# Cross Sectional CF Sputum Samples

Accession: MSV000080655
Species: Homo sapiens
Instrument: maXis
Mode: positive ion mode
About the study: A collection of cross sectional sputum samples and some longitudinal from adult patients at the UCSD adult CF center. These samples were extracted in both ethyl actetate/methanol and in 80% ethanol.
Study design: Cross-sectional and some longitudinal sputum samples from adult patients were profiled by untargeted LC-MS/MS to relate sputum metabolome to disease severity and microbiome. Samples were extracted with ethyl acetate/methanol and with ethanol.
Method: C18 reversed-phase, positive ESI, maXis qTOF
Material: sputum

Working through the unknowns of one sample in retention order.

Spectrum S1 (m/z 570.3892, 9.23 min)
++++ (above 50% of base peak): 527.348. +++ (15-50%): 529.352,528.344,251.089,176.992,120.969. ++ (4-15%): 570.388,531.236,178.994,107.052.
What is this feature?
Losses from the precursor: C3H6 to 528.344. A weak lead: LPE O-24:2, C29H58NO6P, [M+Na]+. This ion alone may not settle the call.

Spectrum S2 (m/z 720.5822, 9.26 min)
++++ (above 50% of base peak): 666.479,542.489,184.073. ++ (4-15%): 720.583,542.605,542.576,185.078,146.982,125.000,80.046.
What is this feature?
Unassigned.

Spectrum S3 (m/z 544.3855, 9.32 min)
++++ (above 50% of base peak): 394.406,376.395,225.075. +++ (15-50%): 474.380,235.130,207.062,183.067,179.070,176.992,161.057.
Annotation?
Unassigned.

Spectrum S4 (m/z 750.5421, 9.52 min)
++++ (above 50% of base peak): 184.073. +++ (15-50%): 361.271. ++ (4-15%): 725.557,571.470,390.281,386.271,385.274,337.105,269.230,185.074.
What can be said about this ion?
Ion formula probably C43H77NO7P+. Likely class: Glycerophospholipids.

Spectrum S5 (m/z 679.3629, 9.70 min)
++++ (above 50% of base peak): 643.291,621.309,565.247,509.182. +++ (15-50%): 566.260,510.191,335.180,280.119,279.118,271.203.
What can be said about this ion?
Ion formula probably C35H57N2O7P2+. This ion alone may not settle the call.

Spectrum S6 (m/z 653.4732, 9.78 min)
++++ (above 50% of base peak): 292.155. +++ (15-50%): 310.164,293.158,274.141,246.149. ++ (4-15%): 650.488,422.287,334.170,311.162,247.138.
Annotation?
Ion formula probably C36H65N2O8+. A better scan would help confirm this.

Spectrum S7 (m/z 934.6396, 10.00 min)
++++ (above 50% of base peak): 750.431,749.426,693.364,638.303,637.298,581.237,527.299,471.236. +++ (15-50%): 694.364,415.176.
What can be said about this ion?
Main product ions: 749.426 C44H61O10+, 693.364 C40H53O10+, 637.298 C36H45O10+, 581.237 C32H37O10+, 527.299 C31H43O7+, 471.236 C27H35O7+. [M+NH4]+ of C56H84O10; best candidate, uncertain: CC(C)(C)c1cc(CCC(=O)OCC(CO)(COC(=O)CCc2cc(C(C)(C)C)c(O)c(C(C)(C)C)c2)COC(=O)CCc2cc(C(C)(C)C)c(O)c(C(C)(C)C)c2)cc(C(C)(C)C)c1O.

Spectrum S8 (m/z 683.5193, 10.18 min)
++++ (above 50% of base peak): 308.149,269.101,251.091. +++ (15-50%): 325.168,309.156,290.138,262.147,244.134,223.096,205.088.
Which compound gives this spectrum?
Not annotated.

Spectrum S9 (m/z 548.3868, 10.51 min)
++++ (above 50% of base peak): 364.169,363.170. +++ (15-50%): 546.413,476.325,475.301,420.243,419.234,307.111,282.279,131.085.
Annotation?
By mass alone: 131.085 C10H11+.

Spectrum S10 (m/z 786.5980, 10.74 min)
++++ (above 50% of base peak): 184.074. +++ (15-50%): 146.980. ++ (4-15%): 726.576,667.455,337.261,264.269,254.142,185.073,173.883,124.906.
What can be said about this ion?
Assigned ions: 726.576 C42H81NO6P+, 264.269 C18H34N+, 184.074 C5H15NO4P+. Ion formula probably C44H85NO8P+. Likely class: Glycerophospholipids.

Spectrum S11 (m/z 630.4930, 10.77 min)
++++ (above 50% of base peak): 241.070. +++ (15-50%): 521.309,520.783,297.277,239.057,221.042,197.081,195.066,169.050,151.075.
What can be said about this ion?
Main product ions: 241.070 C11H13O6+, 195.066 C10H11O4+. Ion formula probably C35H68NO8+.

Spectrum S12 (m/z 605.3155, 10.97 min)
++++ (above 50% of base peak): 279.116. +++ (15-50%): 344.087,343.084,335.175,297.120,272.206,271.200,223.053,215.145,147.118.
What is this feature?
Fragments: 343.084 C15H21O5P2+, 215.145 C15H19O+, 147.118 C11H15+. [M+H]+ of C33H50O6P2; best candidate, uncertain: Bis (2,4-di-tert-butylphenyl) pentaerythritol diphosphite, CC(C)(C)c1ccc(OP2OCC3(CO2)COP(Oc2ccc(C(C)(C)C)cc2C(C)(C)C)OC3)c(C(C)(C)C)c1.

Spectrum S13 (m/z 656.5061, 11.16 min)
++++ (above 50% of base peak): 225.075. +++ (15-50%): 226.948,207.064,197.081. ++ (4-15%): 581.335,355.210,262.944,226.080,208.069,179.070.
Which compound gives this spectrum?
Ion formula probably C37H70NO8+. This spectrum alone may not be enough to confirm it.

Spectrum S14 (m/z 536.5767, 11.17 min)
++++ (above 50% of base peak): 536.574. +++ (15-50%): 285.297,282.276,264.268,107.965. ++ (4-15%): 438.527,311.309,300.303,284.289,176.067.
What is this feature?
Ion formula probably C36H74NO+. A better scan would help confirm this. Much of the strong signal is not assigned to this ion.

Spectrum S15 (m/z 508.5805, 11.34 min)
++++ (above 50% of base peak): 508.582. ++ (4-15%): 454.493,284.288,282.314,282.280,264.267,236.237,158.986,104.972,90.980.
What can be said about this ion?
Ion formula probably C35H74N+.
